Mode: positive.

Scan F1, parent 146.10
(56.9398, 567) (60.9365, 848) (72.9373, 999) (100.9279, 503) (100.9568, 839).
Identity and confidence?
Reads as inorganic or metal-containing ion. This scan alone may not settle the call. Retention time: 10.0 min.

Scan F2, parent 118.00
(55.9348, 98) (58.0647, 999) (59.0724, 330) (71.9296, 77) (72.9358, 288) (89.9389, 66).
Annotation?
Reads as inorganic or metal-containing ion. This scan alone may not settle the call. Retention time: 10.0 min.

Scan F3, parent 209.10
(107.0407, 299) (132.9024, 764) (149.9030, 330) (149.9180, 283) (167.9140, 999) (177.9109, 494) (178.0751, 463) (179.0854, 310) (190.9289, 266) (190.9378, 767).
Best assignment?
Reads as inorganic or metal-containing ion. This scan alone may not settle the call. Retention time: 10.0 min.

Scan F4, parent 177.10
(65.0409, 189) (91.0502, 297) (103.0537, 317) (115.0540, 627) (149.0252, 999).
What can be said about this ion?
Reads as inorganic or metal-containing ion. This scan alone may not settle the call. Retention time: 10.0 min.

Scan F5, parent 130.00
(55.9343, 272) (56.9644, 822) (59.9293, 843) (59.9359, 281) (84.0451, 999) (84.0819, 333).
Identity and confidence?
Reads as inorganic or metal-containing ion. This scan alone may not settle the call. Retention time: 10.0 min.

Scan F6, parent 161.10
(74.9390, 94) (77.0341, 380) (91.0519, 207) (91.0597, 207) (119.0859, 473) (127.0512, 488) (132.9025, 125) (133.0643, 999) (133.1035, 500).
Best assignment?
Reads as inorganic or metal-containing ion. This scan alone may not settle the call. Retention time: 10.0 min.

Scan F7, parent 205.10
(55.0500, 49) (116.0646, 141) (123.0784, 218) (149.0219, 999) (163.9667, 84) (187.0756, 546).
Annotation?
Reads as inorganic or metal-containing ion. This scan alone may not settle the call. Retention time: 10.0 min.

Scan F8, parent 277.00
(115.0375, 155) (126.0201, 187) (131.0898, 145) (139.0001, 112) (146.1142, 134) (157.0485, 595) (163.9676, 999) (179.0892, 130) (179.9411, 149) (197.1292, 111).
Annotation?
Reads as inorganic or metal-containing ion. This scan alone may not settle the call. Retention time: 10.0 min.

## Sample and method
Sample origin: Mus musculus
Mass spectrometer: ABI Sciex 5600 TripleTOF
Treatment: none (chow diet)
Material: serum
Genotype: Ahr heterozygous (Ahr+/-)
Sample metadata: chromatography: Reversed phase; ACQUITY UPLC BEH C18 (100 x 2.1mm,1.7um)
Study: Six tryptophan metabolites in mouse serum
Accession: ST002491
